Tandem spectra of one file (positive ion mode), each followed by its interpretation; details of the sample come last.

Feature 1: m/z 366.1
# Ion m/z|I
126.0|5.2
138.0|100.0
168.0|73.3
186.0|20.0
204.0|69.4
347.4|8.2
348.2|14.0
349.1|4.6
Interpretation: Tentative composition C14H24NO10+. The call may need more than this one scan. It comes off at 27.1 min. CE 35.

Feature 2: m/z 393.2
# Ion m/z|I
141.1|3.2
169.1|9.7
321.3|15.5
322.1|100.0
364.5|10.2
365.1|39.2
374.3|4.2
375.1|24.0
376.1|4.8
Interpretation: Tentative composition C19H29N4O5+. The call may need more than this one scan. It comes off at 48.5 min. CE 35.

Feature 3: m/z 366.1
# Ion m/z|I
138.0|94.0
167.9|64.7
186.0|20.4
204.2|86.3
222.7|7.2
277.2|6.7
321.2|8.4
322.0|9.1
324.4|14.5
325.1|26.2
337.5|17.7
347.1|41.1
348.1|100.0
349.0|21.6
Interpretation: Tentative composition C14H24NO10+. The call may need more than this one scan. It comes off at 60.9 min. CE 35.

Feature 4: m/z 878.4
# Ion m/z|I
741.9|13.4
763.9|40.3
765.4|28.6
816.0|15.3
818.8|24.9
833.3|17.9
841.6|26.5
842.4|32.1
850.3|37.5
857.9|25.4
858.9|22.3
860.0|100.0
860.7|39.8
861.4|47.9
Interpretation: Tentative composition C43H60N9O11+. The call may need more than this one scan. It comes off at 57.4 min. CE 35.

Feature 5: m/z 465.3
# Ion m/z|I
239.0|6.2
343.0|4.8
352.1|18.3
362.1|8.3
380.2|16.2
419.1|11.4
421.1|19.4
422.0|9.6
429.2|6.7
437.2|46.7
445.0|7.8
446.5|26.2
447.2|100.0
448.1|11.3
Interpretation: Tentative composition C22H37N6O5+. The call may need more than this one scan. It comes off at 40.9 min. CE 35.

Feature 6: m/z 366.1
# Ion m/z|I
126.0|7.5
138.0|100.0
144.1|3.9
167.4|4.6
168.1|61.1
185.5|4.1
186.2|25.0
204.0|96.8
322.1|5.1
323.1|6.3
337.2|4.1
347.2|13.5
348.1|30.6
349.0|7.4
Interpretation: Tentative composition C14H24NO10+. The call may need more than this one scan. Confidence 0.74. It comes off at 39.0 min. CE 35.

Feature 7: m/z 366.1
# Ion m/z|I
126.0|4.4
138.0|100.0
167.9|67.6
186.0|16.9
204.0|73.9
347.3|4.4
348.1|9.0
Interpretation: Tentative composition C14H24NO10+. The call may need more than this one scan. It comes off at 25.7 min. CE 35.

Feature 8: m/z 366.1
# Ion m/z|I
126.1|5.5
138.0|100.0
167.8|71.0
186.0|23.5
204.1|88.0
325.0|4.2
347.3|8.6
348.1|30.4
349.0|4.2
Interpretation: Tentative composition C14H24NO10+. The call may need more than this one scan. It comes off at 52.7 min. CE 35.

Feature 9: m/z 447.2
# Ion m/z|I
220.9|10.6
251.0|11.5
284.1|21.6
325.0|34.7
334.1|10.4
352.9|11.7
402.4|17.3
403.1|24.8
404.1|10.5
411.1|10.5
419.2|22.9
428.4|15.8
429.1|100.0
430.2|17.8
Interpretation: Tentative composition C22H31N4O6+. The call may need more than this one scan. It comes off at 39.3 min. CE 35.

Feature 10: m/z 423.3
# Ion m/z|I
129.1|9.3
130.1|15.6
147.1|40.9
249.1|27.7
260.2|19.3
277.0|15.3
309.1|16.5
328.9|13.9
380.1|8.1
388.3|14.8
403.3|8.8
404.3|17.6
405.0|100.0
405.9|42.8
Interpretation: Tentative composition C21H35N4O5+. The call may need more than this one scan. It comes off at 19.6 min. CE 35.

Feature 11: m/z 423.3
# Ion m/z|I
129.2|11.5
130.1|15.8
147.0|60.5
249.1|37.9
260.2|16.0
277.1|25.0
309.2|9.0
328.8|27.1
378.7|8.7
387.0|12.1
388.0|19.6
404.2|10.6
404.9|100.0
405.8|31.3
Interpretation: Tentative composition C21H35N4O5+. The call may need more than this one scan. It comes off at 19.2 min. CE 35.

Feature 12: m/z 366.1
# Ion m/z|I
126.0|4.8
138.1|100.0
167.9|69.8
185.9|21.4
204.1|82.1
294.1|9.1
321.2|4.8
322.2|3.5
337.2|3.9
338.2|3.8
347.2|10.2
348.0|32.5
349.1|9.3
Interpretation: Tentative composition C14H24NO10+. The call may need more than this one scan. It comes off at 28.4 min. CE 35.

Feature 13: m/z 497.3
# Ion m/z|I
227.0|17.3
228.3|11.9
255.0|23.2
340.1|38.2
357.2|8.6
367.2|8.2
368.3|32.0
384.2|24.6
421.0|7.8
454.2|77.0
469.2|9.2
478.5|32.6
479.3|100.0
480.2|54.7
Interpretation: Tentative composition C22H37N6O7+. The call may need more than this one scan. Confidence 0.69. It comes off at 24.2 min. CE 35.
Possible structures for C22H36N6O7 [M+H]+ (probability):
- CC(NC(=O)C1CCCN1C(=O)CNC(=O)C(NC(=O)C1CCCN1C(=O)CN)C(C)C)C(=O)O: 0.47
- other: 0.53

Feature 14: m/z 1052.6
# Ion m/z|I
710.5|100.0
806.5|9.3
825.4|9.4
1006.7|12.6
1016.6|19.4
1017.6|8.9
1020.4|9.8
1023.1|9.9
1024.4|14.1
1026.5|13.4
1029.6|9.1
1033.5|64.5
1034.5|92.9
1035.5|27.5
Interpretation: Tentative composition C50H86NO22+. The call may need more than this one scan. It comes off at 58.2 min. CE 35.

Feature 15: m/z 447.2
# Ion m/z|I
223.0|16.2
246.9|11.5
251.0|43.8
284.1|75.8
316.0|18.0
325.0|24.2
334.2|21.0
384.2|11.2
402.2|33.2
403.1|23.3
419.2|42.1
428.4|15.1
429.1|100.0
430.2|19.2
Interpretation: Tentative composition C22H31N4O6+. The call may need more than this one scan. It comes off at 37.4 min. CE 35.

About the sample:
Source: Homo sapiens
Acquired on: Thermo LTQ XL
Material: sweat
Treatment: exercise on treadmill
Fraction: gel slice 3
Method: gel loaded with 175ug_Peptide
This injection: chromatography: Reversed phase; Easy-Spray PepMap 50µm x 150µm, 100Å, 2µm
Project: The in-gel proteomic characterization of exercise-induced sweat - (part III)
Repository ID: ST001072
